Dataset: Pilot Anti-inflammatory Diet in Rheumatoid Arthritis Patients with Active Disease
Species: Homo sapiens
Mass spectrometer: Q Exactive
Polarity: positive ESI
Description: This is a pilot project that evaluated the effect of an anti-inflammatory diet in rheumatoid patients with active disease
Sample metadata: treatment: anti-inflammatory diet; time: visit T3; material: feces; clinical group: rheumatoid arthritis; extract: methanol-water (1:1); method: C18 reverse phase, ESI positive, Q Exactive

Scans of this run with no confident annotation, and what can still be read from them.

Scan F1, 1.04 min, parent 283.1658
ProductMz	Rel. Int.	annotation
83.061	12	C4H7N2+
101.060	5	C5H9O2+
130.062	4
183.113	21	C9H15N2O2+
243.224	4
283.166	100	C14H23N2O4+ precursor
Interpretation: Tentative composition C14H23N2O4+. This ion alone may not settle the call. (p = 0.79)

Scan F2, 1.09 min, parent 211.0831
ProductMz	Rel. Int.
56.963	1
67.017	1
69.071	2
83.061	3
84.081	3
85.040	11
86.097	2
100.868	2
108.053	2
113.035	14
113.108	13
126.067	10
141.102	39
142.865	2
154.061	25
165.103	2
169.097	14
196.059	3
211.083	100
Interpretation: Likely 1,3,7-trimethyluric acid, Cn1c(=O)c2c(nc(O)n2C)n(C)c1=O (C8H10N4O3, [M+H]+).

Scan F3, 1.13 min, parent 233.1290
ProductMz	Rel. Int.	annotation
72.082	2
74.061	6	C3H8NO+
102.055	100	C4H8NO2+ (piece *C(C(=O)O)N(C)C)
118.066	3
144.081	5	C10H10N+ (loss of C3H7NO2)
146.060	33	C9H8NO+ (loss of C4H9NO)
170.061	2
188.071	70	C11H10NO2+ (loss of C2H7N)
233.129	9	C13H17N2O2+ precursor
Interpretation: Likely 2-(dimethylamino)-3-(1H-indol-3-yl)propanoic acid, CN(C)C(Cc1c[nH]c2ccccc12)C(=O)O (C13H16N2O2, [M+H]+). Likely class: Indoles and derivatives. (p = 0.77).
Chance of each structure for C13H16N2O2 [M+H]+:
0.77 2-(dimethylamino)-3-(1H-indol-3-yl)propanoic acid, CN(C)C(Cc1c[nH]c2ccccc12)C(=O)O
0.23 not listed

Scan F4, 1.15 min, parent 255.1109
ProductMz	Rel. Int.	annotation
57.970	2
59.903	3
68.048	7	C2H7NNa+
79.081	3
84.081	5	C5H10N+
86.097	5	C5H12N+
124.037	100	C4H7NNaO2+
169.046	3
182.058	18	C10H9NNaO+ (loss of C3H7NO)
210.053	18	C11H9NNaO2+ (loss of C2H7N)
211.844	4
255.110	30	C13H16N2NaO2+ precursor
Interpretation: [M+Na]+ of C13H16N2O2; a weak lead is 2-(dimethylamino)-3-(1H-indol-3-yl)propanoic acid, CN(C)C(Cc1c[nH]c2ccccc12)C(=O)O or something close to it. (p = 0.52).
Chance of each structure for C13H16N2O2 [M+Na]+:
0.44 2-(dimethylamino)-3-(1H-indol-3-yl)propanoic acid, CN(C)C(Cc1c[nH]c2ccccc12)C(=O)O
0.07 2-(ethylamino)-3-(1H-indol-3-yl)propanoic acid, CCNC(Cc1c[nH]c2ccccc12)C(=O)O
0.49 not listed

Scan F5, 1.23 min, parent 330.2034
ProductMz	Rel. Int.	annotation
61.049	6
70.066	100	C4H8N+
72.082	5	C4H10N+
74.061	11	C3H8NO+
84.045	6	C4H6NO+
84.082	9	C5H10N+
86.097	29	C5H12N+
171.113	28	C8H15N2O2+
199.108	23	C9H15N2O3+
229.155	92	C11H21N2O3+
310.040	15
330.200	19	C15H28N3O5+ precursor
Interpretation: C15H28N3O5+; most likely C15H27N3O5 as [M+H]+. No structure assigned. Likely class: Carboxylic acids and derivatives. (p = 0.99).
Chance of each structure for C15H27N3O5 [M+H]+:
0.27 Thr-Pro-Ile, CCC(C)C(NC(=O)C1CCCN1C(=O)C(N)C(C)O)C(=O)O
0.15 Thr-Pro-Leu, CC(C)CC(NC(=O)C1CCCN1C(=O)C(N)C(C)O)C(=O)O
0.58 not listed

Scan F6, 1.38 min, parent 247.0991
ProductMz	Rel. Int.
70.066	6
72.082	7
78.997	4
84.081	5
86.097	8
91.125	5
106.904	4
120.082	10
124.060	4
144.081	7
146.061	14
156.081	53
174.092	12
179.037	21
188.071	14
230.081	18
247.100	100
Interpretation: Likely calcium adduct ion: CaC11H17N3O+. (p = 0.59)

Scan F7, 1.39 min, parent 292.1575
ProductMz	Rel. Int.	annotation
53.892	3
58.066	12	C3H8N+
60.046	6
69.071	7	C5H9+
84.082	4	C5H10N+
112.113	21	C7H14N+
114.128	92	C7H16N+ (piece *C(C)CCCNCC)
132.081	4	C9H10N+
162.092	5
163.096	9
179.037	61	C9H8ClN2+ (piece *Nc1ccnc2cc(Cl)ccc12)
188.071	35
205.098	15
231.196	4
246.077	6
246.127	4
247.100	42	C14H16ClN2+ (loss of C2H7N)
275.974	4
289.245	4
292.158	100	C16H23ClN3+ precursor
Interpretation: Likely Desethylchloroquine, CCNCCCC(C)Nc1ccnc2cc(Cl)ccc12 (C16H22ClN3, [M+H]+). Likely class: Quinolines and derivatives. (p = 0.75).
Chance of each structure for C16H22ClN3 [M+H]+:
0.75 Desethylchloroquine, CCNCCCC(C)Nc1ccnc2cc(Cl)ccc12
0.03 CC(CCCN(C)C)Nc1ccnc2cc(Cl)ccc12
0.22 not listed

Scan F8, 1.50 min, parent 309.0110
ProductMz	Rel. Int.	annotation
52.960	5
54.045	5
84.081	9
86.097	17
100.874	5
120.081	7
130.123	34
162.012	18	C7H4N3S+
179.037	33
180.042	9
190.007	10
233.013	91	C9H5N4O2S+ (loss of C2H4OS)
247.026	6
247.100	21
248.102	11
260.839	6
261.008	100
274.903	6
309.012	36	C11H9N4O3S2+ precursor
Interpretation: Tentative composition C11H9N4O3S2+. This ion alone may not settle the call. (p = 0.61)

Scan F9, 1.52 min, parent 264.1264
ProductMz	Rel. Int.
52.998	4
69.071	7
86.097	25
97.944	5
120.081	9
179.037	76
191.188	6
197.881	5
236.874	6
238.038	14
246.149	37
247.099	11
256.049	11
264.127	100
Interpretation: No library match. Formula: undetermined. By mass alone: 120.081 C8H10N+, 86.097 C5H12N+, 69.071 C5H9+. Commonly read as 86.097 (leucine or isoleucine immonium), though other structures fit.

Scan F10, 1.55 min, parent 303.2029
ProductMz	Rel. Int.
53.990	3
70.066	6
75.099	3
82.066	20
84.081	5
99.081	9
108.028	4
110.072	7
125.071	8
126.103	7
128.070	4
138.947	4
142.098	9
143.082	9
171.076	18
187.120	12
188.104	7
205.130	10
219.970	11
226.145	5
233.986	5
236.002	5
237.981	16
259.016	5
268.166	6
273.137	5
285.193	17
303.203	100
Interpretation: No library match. Candidate ion formulas, none certain: C13H27N4O4+ 0.88. If right, neutral C13H26N4O4, [M+H]+. Assuming C13H27N4O4+: assigned ions: 285.193 C13H25N4O3+, 268.166 C13H22N3O3+, 226.145 C12H20NO3+, 205.130 C7H17N4O3+, 188.104 C7H14N3O3+, 187.120 C7H15N4O2+, 171.076 C7H11N2O3+, 143.082 C6H11N2O2+, 142.098 C6H12N3O+, 128.070 C6H10NO2+, 126.103 C6H12N3+, 125.071 C6H9N2O+, 110.072 C5H8N3+, 99.081 C6H11O+, 84.081 C5H10N+, 82.066 C5H8N+, 70.066 C4H8N+. Neutral losses: H2O to 285.193, H2O + NH3 to 268.166.

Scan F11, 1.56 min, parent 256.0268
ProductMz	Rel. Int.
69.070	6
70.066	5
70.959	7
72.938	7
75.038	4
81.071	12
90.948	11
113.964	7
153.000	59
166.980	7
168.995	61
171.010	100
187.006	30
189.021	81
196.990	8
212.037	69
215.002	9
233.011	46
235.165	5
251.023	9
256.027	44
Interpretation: Likely iron adduct ion: FeC9H14NO4+. (p = 0.75)

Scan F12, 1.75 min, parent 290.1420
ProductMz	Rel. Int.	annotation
64.897	4
69.071	8	C5H9+
70.066	4
112.113	100	C7H14N+
137.841	5
174.982	5
179.037	9	C9H8ClN2+
196.770	4
220.125	4
247.099	13
290.142	65	C16H21ClN3+ precursor
Interpretation: The ion is C16H21ClN3+. Likely class: Quinolines and derivatives. (p = 0.92).
Chance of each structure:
0.30 Cletoquine, CC(CCCNCCO)Nc1ccnc2cc(Cl)ccc12 as [M+H-H2O]+
0.05 C=CNCCCC(C)Nc1ccnc2cc(Cl)ccc12 as [M+H]+ (in silico)
0.65 not listed

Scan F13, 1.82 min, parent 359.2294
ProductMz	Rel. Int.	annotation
59.951	3
70.066	5	C4H8N+
72.082	30	C4H10N+
83.061	7	C4H7N2+
84.045	11	C4H6NO+
84.082	6	C5H10N+
86.097	100	C5H12N+
101.071	5	C4H9N2O+
116.071	9	C5H10NO2+
118.087	4	C5H12NO2+
129.066	3
129.102	9	C6H13N2O+
129.112	4
132.102	41	C6H14NO2+
143.118	11	C7H15N2O+
155.118	7	C8H15N2O+
157.097	8	C7H13N2O2+
171.113	6	C8H15N2O2+
182.129	47	C9H16N3O+
183.113	44	C9H15N2O2+
196.145	5	C10H18N3O+
200.140	25	C9H18N3O2+
203.139	10	C9H19N2O3+
204.130	4
210.124	12	C10H16N3O2+
228.134	7
261.214	4
310.092	8
341.219	14	C16H29N4O4+ (loss of H2O)
Interpretation: [M+H]+ of C16H30N4O5; a weak lead is Gln-Val-Leu, CC(C)CC(NC(=O)C(NC(=O)C(N)CCC(N)=O)C(C)C)C(=O)O or something close to it. (p = 0.51).
Chance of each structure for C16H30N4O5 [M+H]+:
0.33 Gln-Val-Leu, CC(C)CC(NC(=O)C(NC(=O)C(N)CCC(N)=O)C(C)C)C(=O)O
0.12 Gln-Val-Ile, CCC(C)C(NC(=O)C(NC(=O)C(N)CCC(N)=O)C(C)C)C(=O)O
0.55 not listed

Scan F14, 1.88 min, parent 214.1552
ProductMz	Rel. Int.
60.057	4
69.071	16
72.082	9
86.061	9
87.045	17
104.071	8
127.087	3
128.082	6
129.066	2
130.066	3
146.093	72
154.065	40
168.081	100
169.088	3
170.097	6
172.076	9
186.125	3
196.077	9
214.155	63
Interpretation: C10H20N3O2+; most likely C10H19N3O2 as [M+H]+. No structure assigned.

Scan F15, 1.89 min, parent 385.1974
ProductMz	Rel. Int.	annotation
70.066	14	C4H8N+
72.082	7	C4H10N+
85.989	4
86.097	7	C5H12N+
118.138	5
136.076	4	C8H10NO+
143.910	5
156.941	4
215.066	4	C8H11N2O5+
215.140	11	C10H19N2O3+
225.281	4
275.177	5	C16H23N2O2+
276.816	4
321.181	22	C17H25N2O4+ (loss of CH2O2 + H2O)
339.192	18	C17H27N2O5+ (loss of CH2O2)
385.197	100	C18H29N2O7+ precursor
Interpretation: Tentative composition C18H29N2O7+. A better scan would help confirm this. (p = 0.69)

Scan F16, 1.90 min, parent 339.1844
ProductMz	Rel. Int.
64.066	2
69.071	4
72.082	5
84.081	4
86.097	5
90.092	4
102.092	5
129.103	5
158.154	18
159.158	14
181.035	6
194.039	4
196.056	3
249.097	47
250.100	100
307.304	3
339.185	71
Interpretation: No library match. Formula: undetermined. By mass alone: 158.154 C9H20NO+, 129.103 C6H13N2O+, 72.082 C4H10N+.
